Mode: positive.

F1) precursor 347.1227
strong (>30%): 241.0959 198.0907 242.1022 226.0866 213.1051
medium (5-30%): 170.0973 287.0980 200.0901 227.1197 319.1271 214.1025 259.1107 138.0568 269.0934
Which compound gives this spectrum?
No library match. Formula: undetermined. Neutral losses: CO to 319.1271. RT 201 s.

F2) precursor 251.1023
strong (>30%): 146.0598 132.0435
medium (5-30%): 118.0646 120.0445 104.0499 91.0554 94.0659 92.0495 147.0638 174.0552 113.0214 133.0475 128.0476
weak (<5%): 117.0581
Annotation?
Tentative composition C12H15N2O4+. (p = 0.73). RT 226 s.
Peak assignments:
92.0495: C6H6N+ (C6H9NO4 lost)
94.0659: C6H8N+ (C6H7NO4 lost)
104.0499: C7H6N+ (C5H9NO4 lost)
118.0646: C8H8N+ (C4H7NO4 lost)
120.0445: C7H6NO+ (C5H9NO3 lost)
132.0435: C8H6NO+ (C4H9NO3 lost)
146.0598: C9H8NO+ (C3H7NO3 lost)
174.0552: C10H8NO2+ (C2H7NO2 lost)

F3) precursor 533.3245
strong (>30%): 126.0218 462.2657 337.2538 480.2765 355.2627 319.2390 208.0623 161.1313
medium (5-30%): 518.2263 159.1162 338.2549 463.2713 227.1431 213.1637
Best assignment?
Tentatively taurohyocholic acid, CC(CCC(=O)NCCS(=O)(=O)O)C1CCC2C3C(O)C(O)C4CC(O)CCC4(C)C3CCC12C (C26H45NO7S, [M+NH4]+). Class: Steroids and steroid derivatives. (p = 0.67). RT 252 s.
Peak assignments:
126.0218: C2H8NO3S+
159.1162: C12H15+
161.1313: C12H17+
208.0623: C7H14NO4S+
213.1637: C16H21+
227.1431: C16H19O+
355.2627: C24H35O2+ (C2H14N2O5S lost)
462.2657: C26H40NO4S+ (H9NO3 lost)
480.2765: C26H42NO5S+ (2 H2O + NH3 lost)
Chance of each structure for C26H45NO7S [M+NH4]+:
67% taurohyocholic acid, CC(CCC(=O)NCCS(=O)(=O)O)C1CCC2C3C(O)C(O)C4CC(O)CCC4(C)C3CCC12C
5% CC(CCC(=O)NCCS(=O)(=O)O)C1CCC2C3(O)CCC4CC(O)CCC4(C)C3CC(O)C12C
28% not listed

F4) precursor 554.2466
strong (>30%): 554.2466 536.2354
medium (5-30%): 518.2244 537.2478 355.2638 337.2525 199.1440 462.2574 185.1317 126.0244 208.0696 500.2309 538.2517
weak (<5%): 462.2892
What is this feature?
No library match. Formula: undetermined. Neutral losses: H2O to 536.2354, 2 H2O to 518.2244. RT 257 s.

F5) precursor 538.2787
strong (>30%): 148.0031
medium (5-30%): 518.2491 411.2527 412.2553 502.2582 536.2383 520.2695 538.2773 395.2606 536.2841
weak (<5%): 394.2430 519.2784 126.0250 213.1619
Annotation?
C26H45NNaO7S+; most likely C26H45NO7S as [M+Na]+. No structure assigned. Class: Steroids and steroid derivatives. (p = 0.97). RT 262 s.
Peak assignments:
394.2430: C22H36NO3S+ (C4H9NaO4 lost)
520.2695: C26H43NNaO6S+ (H2O lost)
538.2773: C26H45NNaO7S+ (precursor)
Chance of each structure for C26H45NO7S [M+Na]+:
7% taurohyocholic acid, CC(CCC(=O)NCCS(=O)(=O)O)C1CCC2C3C(O)C(O)C4CC(O)CCC4(C)C3CCC12C
5% CC(CCC(=O)NCCS(=O)(=O)O)C1CCC2C3C(O)CC4CC(O)CCC4(C)C3(O)CCC12C
4% CC(CCC(=O)NCCS(=O)(=O)O)C1CCC2C3(O)CCC4CC(O)CCC4(C)C3CC(O)C12C
3% CC(CCC(=O)NCCS(=O)(=O)O)C1CCC2C3CC(O)C4CC(O)CCC4(C)C3CC(O)C12C
81% not listed

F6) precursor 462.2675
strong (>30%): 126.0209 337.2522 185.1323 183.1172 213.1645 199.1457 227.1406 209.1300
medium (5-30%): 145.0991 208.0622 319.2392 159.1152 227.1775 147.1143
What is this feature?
Tentative composition C26H40NO4S+. (p = 0.64). RT 276 s.
Peak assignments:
126.0209: C2H8NO3S+
159.1152: C12H15+
183.1172: C14H15+
185.1323: C14H17+
208.0622: C7H14NO4S+
213.1645: C16H21+
227.1775: C17H23+
319.2392: C24H31+ (C2H9NO4S lost)
337.2522: C24H33O+ (C2H7NO3S lost)

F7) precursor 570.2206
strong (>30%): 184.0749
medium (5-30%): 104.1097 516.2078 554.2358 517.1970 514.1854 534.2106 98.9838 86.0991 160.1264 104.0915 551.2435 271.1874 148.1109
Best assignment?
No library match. Formula candidates: C25H37N3O10P+ 0.12. RT 282 s.

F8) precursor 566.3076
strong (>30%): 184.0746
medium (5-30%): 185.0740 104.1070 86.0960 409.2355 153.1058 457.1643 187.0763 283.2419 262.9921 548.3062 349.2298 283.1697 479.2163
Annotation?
Tentative composition C26H49NO10P+. (p = 0.63). RT 282 s.
Peak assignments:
86.0960: C5H12N+
104.1070: C5H14NO+
283.1697: C19H23O2+
283.2419: C21H31+
409.2355: C19H38O7P+ (C7H11NO3 lost)

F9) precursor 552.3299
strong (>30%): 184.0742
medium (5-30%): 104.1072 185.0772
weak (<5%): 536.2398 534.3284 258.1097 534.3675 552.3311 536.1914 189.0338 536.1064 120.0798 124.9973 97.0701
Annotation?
A weak lead: LPC 18:2;O2, C26H50NO9P, [M+H]+. (p = 0.71). RT 290 s.
Peak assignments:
104.1072: C5H14NO+
258.1097: C8H21NO6P+
552.3311: C26H51NO9P+ (precursor)

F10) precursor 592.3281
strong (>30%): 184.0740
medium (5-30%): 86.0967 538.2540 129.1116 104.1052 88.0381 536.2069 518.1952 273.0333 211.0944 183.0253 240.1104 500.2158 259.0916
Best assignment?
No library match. Formula: undetermined. Fragments with one fitting formula: 88.0381 C3H6NO2+, 86.0967 C5H12N+. RT 304 s.

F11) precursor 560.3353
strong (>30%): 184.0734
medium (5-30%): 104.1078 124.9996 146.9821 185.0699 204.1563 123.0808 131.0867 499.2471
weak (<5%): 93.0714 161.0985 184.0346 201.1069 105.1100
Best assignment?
C28H51NO8P+; most likely C28H50NO8P as [M+H]+. No structure assigned. Class: Glycerophospholipids. This scan alone may not settle the call. (p = 0.90). RT 329 s.
Peak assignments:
104.1078: C5H14NO+
123.0808: C8H11O+
124.9996: C2H6O4P+

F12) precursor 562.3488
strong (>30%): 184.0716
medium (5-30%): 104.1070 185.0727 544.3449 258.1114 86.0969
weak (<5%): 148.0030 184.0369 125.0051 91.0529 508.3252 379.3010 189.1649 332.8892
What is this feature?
Likely the lipid PC 20:2 (C28H52NO8P, [M+H]+). (p = 0.78). RT 345 s.
Peak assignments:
86.0969: C5H12N+
104.1070: C5H14NO+

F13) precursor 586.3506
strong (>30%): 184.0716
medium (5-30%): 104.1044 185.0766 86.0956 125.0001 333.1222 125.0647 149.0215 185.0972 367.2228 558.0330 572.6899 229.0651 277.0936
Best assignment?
C30H53NO8P+; most likely C30H52NO8P as [M+H]+. No structure assigned. Class: Glycerophospholipids. (p = 0.73). RT 345 s.
Peak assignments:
86.0956: C5H12N+
125.0001: C2H6O4P+
229.0651: C17H9O+
367.2228: C17H36O6P+

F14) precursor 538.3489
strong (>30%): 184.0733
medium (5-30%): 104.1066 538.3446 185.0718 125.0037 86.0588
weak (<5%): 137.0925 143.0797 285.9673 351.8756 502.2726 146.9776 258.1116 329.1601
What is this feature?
C26H53NO8P+; most likely C26H52NO8P as [M+H]+. No structure assigned. Class: Glycerophospholipids. (p = 0.95). RT 363 s.
Peak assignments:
86.0588: C4H8NO+
104.1066: C5H14NO+
538.3446: C26H53NO8P+ (precursor)

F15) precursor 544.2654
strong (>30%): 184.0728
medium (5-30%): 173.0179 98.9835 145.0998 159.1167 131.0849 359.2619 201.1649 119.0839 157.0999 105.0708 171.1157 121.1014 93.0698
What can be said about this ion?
A weak lead: LPS 20:5, C26H42NO9P, [M+H]+. (p = 0.66). RT 364 s.
Peak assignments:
93.0698: C7H9+
98.9835: H4O4P+
105.0708: C8H9+
121.1014: C9H13+
131.0849: C10H11+
145.0998: C11H13+
157.0999: C12H13+
159.1167: C12H15+
171.1157: C13H15+

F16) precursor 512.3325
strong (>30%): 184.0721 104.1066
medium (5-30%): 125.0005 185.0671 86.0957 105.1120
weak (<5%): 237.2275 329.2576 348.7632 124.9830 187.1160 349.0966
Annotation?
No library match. Formula: undetermined. Fragments with one fitting formula: 104.1066 C5H14NO+, 86.0957 C5H12N+. Commonly read as 104.1066 (choline), though other structures fit. RT 369 s.

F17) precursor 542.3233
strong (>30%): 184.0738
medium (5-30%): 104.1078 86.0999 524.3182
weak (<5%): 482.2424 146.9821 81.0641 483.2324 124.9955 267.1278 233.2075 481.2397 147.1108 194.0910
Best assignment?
Likely the lipid LPC 20:5 (C28H48NO7P, [M+H]+). (p = 0.80). RT 372 s.
Peak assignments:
104.1078: C5H14NO+

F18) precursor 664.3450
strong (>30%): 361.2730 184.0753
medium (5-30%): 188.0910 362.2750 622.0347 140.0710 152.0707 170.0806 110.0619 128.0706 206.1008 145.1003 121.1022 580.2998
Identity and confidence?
C31H55NO12P+; most likely C31H54NO12P as [M+H]+. No structure assigned. This scan alone may not settle the call. (p = 0.84). RT 373 s.
Peak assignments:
128.0706: C6H10NO2+
140.0710: C7H10NO2+
145.1003: C11H13+
152.0707: C8H10NO2+
170.0806: C8H12NO3+
188.0910: C8H14NO4+
206.1008: C8H16NO5+
361.2730: C23H37O3+
580.2998: C30H47NO8P+ (CH8O4 lost)
Chance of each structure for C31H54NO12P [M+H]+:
13% CCCCCC=CCC=CCC=CCC=CCCCC(=O)OC(CO)COP(=O)(O)OCCNCC1(O)OCC(O)C(O)C1O (in silico)
4% CCCCCC=CCC=CCC=CCC=CCCCC(=O)OCC(O)COP(=O)(O)OCCNCC1(O)OCC(O)C(O)C1O (in silico)
83% not listed

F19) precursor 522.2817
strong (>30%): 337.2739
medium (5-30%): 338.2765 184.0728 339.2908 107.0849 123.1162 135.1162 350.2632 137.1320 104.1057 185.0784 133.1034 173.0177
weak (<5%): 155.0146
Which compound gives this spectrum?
A weak lead: LPS 18:2, C24H44NO9P, [M+H]+. (p = 0.68). RT 374 s.
Peak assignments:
104.1057: C5H14NO+
107.0849: C8H11+
123.1162: C9H15+
135.1162: C10H15+
137.1320: C10H17+
337.2739: C21H37O3+ (C3H8NO6P lost)
339.2908: C21H39O3+ (C3H6NO6P lost)

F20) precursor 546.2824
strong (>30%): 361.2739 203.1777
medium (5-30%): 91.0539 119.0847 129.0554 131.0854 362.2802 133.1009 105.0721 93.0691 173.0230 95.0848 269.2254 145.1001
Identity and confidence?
Likely the lipid LPS 20:4 (C26H44NO9P, [M+H]+). (p = 0.90). RT 376 s.
Peak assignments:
91.0539: C7H7+
93.0691: C7H9+
95.0848: C7H11+
119.0847: C9H11+
129.0554: C6H9O3+
131.0854: C10H11+
133.1009: C10H13+
145.1001: C11H13+
203.1777: C15H23+
269.2254: C20H29+
361.2739: C23H37O3+ (C3H8NO6P lost)

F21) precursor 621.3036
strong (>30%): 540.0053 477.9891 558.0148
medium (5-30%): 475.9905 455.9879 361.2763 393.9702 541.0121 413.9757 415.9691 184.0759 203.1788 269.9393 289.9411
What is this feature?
Composition C29H50O12P+; not identified further. This scan alone may not settle the call. Some main peaks are unassigned, so the spectrum may be mixed. RT 378 s.

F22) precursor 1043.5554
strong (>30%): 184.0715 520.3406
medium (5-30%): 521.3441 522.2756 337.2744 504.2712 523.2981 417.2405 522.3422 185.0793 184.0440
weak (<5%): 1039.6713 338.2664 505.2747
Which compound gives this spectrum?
Tentative composition C48H89N2O18P2+. Another ion of the same compound would help confirm this. Some main peaks are unassigned, so the spectrum may be mixed. RT 380 s.

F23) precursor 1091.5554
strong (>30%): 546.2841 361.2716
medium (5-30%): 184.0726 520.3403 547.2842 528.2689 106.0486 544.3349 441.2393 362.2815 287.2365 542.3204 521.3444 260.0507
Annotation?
Tentative composition C52H89N2O18P2+. Another ion of the same compound would help confirm this. Some main peaks are unassigned, so the spectrum may be mixed. RT 381 s.

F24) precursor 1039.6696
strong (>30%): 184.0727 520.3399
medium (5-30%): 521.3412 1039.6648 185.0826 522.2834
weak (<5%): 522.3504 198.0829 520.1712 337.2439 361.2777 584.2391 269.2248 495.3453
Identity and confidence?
Tentative composition C52H101N2O14P2+. Some main peaks are unassigned, so the spectrum may be mixed. RT 382 s.

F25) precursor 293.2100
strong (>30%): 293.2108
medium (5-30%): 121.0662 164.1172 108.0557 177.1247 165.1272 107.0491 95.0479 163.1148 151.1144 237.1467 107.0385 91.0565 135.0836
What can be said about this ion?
Tentative composition C18H29O3+. RT 392 s.

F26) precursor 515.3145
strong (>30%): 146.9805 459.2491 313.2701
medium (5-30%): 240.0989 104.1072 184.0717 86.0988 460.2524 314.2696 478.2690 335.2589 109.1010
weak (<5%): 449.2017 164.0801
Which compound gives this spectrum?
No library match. Formula: undetermined. Neutral losses: C4H8 to 459.2491. Fragments with one fitting formula: 109.1010 C8H13+, 104.1072 C5H14NO+. Commonly read as 104.1072 (choline), though other structures fit. RT 394 s.

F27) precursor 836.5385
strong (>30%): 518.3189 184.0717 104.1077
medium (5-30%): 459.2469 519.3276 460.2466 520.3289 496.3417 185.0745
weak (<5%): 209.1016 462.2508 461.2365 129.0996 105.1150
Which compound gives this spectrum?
Tentative composition C46H79NO10P+. This scan alone may not settle the call. (p = 0.57). RT 400 s.
Peak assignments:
104.1077: C5H14NO+
460.2466: C22H39NO7P+

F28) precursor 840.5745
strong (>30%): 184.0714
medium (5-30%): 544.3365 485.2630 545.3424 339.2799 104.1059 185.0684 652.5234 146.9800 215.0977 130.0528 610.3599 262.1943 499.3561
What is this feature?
Tentatively CCCCCC=CCC1OC1CCCCCCCC(=O)OC(COC(=O)CCCCCCCCCCc1oc(CCC)c(C)c1C)COP(=O)(O)OCC[N+](C)(C)C or a related isomer (C46H82NO10P, [M+H]+). Class: Glycerophospholipids. (p = 0.51). RT 406 s.
Peak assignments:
104.1059: C5H14NO+
485.2630: C25H42O7P+
544.3365: C28H51NO7P+
Chance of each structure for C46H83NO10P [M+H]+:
7% CCCCCC1OC1CC=CCCCCCCCC(=O)OC(COC(=O)CCCCCCCCCCc1oc(CCC)c(C)c1C)COP(=O)(O)OCC[N+](C)(C)C
7% CCCCCC=CCC1OC1CCCCCCCC(=O)OCC(COP(=O)(O)OCC[N+](C)(C)C)OC(=O)CCCCCCCCCCc1oc(CCC)c(C)c1C
7% CCCCCC=CCC1OC1CCCCCCCC(=O)OC(COC(=O)CCCCCCCCCCc1oc(CCC)c(C)c1C)COP(=O)(O)OCC[N+](C)(C)C
7% CCCCCC=CCC1OC1CCCCCCCC(=O)OCC(COP(=O)(O)OCC[N+](C)(C)C)OC(=O)CCCCCCCCc1oc(CCCCC)c(C)c1C
7% CCCCCc1oc(CCCCCCCCC(=O)OC(COC(=O)CCCCCCCC=CCC2OC2CCCCC)COP(=O)(O)OCC[N+](C)(C)C)c(C)c1C
65% not listed

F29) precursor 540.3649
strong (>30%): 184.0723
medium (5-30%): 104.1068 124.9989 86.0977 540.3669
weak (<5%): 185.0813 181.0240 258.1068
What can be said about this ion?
C26H55NO8P+; most likely C26H54NO8P as [M+H]+. No structure assigned. Class: Glycerophospholipids. (p = 0.91). RT 406 s.
Peak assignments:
104.1068: C5H14NO+
124.9989: C2H6O4P+
185.0813: C9H13O4+
540.3669: C26H55NO8P+ (precursor)

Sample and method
Source: Mus musculus
Acquired on: maXis
Study design: Blood samples from antibiotic-treated mice were profiled by mass spectrometry.
Sample: method: maXis qTOF; material: blood
Project: Antibiotic Mice blood 2.11.19
